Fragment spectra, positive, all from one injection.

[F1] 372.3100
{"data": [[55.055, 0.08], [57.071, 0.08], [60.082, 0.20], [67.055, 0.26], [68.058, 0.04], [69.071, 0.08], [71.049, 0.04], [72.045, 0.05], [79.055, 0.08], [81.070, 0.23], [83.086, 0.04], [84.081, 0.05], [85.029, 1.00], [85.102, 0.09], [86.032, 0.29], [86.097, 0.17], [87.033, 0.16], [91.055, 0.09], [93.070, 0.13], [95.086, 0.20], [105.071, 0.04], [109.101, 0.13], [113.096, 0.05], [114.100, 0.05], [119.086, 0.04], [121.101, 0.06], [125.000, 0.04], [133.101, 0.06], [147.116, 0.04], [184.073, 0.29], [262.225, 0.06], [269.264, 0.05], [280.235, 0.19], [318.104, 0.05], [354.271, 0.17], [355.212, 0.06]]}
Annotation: Formula candidates: C21H42NO4+ (80% of fragment height). Under C21H42NO4+: fragment formulas: 147.116 C11H15+, 133.101 C10H13+, 121.101 C9H13+, 113.096 C7H13O+, 109.101 C8H13+, 105.071 C8H9+, 95.086 C7H11+, 93.070 C7H9+, 91.055 C7H7+, 85.102 C6H13+, 85.029 C4H5O2+, 81.070 C6H9+, 79.055 C6H7+, 71.049 C4H7O+, 69.071 C5H9+, 67.055 C5H7+, 57.071 C4H9+, 55.055 C4H7+. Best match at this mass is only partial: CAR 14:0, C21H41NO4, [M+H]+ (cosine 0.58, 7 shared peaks). Elutes at 351 s.

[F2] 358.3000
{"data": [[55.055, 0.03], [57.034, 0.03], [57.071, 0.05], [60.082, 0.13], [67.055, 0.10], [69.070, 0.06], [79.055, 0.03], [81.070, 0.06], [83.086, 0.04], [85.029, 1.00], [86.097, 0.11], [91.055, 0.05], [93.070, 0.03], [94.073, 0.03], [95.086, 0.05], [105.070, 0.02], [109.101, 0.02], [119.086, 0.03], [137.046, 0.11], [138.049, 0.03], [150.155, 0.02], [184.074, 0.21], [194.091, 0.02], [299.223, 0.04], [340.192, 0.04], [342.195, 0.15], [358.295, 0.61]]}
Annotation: Fragments with one fitting formula: 86.097 C5H12N+, 85.029 C4H5O2+, 81.070 C6H9+, 69.070 C5H9+, 67.055 C5H7+, 60.082 C3H10N+, 57.071 C4H9+. No formula scored well. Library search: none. Elutes at 352 s.

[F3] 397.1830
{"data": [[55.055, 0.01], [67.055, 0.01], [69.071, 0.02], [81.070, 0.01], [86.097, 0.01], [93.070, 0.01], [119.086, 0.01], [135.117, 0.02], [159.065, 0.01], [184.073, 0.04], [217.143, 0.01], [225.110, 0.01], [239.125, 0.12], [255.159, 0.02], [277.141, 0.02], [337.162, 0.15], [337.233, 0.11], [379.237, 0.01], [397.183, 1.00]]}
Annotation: Best ion formula, uncertain: C18H30NaO8+. Elutes at 352 s.
Assigned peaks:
397.183 C18H30NaO8+ precursor
337.162 C16H26NaO6+ (C2H4O2 lost)
277.141 C14H22NaO4+
239.125 C11H20NaO4+
225.110 C10H18NaO4+
217.143 C11H21O4+
159.065 C7H11O4+
135.117 C10H15+
119.086 C9H11+
93.070 C7H9+
81.070 C6H9+
69.071 C5H9+
67.055 C5H7+
55.055 C4H7+

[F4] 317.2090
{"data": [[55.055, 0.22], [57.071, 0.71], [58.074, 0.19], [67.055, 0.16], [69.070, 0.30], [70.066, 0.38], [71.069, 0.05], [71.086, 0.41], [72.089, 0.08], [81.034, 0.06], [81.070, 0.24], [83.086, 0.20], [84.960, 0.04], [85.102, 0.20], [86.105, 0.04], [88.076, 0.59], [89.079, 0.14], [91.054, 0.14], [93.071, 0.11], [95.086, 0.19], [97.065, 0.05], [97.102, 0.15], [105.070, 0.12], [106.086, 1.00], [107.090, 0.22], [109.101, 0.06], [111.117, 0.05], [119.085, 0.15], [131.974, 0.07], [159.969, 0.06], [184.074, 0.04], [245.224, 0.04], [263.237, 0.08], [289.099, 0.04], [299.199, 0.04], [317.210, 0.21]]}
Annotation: Fragments with one fitting formula: 111.117 C8H15+, 109.101 C8H13+, 106.086 C4H12NO2+, 105.070 C8H9+, 97.102 C7H13+, 95.086 C7H11+, 93.071 C7H9+, 91.054 C7H7+, 88.076 C4H10NO+, 85.102 C6H13+, 83.086 C6H11+, 81.070 C6H9+, 71.086 C5H11+, 70.066 C4H8N+, 69.070 C5H9+, 67.055 C5H7+, 57.071 C4H9+, 55.055 C4H7+. Formula candidates: C15H29N2O5+ (87% of fragment height). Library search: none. Elutes at 353 s.

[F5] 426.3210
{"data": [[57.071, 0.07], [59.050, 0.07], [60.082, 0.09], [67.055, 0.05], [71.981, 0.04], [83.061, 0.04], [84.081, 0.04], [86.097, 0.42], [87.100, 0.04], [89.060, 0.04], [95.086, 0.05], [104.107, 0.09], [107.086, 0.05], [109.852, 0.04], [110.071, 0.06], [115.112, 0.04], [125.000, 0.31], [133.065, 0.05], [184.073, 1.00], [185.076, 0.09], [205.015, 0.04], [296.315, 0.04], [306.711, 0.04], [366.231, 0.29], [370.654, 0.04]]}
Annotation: Fragments with one fitting formula: 104.107 C5H14NO+, 86.097 C5H12N+, 60.082 C3H10N+, 59.050 C3H7O+, 57.071 C4H9+. No formula scored well. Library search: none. Elutes at 353 s.

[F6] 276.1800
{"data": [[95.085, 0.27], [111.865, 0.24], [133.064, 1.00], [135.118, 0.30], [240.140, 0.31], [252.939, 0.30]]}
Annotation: Best ion formula, uncertain: C13H26NO5+. This scan alone may not settle the call. Estimated probability 0.80. Elutes at 353 s.
Assigned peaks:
135.118 C10H15+
133.064 C9H9O+
95.085 C7H11+

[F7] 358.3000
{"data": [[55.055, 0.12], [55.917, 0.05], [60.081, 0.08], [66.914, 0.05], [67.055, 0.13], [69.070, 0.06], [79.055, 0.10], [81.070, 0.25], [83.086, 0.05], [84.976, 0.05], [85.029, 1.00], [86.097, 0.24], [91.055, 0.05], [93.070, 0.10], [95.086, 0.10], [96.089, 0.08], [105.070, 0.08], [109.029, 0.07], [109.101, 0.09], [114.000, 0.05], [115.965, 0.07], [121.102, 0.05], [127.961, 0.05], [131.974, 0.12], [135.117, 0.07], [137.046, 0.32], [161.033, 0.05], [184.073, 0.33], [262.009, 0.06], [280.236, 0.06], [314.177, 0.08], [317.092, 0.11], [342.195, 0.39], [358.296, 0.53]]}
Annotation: Fragments with one fitting formula: 135.117 C10H15+, 121.102 C9H13+, 109.101 C8H13+, 95.086 C7H11+, 93.070 C7H9+, 91.055 C7H7+, 86.097 C5H12N+, 85.029 C4H5O2+, 83.086 C6H11+, 81.070 C6H9+, 79.055 C6H7+, 69.070 C5H9+, 67.055 C5H7+, 60.081 C3H10N+, 55.055 C4H7+. No formula scored well. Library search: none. Elutes at 353 s.

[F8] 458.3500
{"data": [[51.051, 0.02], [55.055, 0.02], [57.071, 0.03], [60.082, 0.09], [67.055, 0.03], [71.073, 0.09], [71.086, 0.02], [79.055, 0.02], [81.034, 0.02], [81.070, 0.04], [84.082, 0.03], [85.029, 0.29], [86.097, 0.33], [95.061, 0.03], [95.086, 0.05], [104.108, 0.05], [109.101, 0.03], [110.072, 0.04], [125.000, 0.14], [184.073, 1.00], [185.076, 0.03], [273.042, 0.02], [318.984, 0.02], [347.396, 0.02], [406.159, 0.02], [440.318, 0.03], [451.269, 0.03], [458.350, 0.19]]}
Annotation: Fragments with one fitting formula: 104.108 C5H14NO+, 95.086 C7H11+, 86.097 C5H12N+, 85.029 C4H5O2+, 60.082 C3H10N+. No formula scored well. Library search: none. Elutes at 353 s.

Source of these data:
Sample origin: Papio
Instrument: Q Exactive
Preparation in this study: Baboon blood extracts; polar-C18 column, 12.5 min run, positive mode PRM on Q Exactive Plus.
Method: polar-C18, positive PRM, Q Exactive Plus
Material: blood
Project: Massive UTEP BB Pos PRM 04192019
